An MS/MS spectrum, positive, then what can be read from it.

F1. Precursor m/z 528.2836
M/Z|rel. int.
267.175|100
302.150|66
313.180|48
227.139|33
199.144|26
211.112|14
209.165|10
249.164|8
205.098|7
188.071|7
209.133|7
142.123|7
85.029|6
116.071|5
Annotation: Small ions: 142.123 C8H16NO+, 85.029 C4H5O2+. Eluted at 307 s.

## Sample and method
Organism: Mus musculus
Acquired on: Q Exactive
Study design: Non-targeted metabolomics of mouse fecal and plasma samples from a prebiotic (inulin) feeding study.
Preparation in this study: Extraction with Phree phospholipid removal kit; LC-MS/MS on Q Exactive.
Material: feces
Extract: Phree phospholipid removal kit
Treatment: inulin prebiotic
Title: Plasma and Fecal Samples
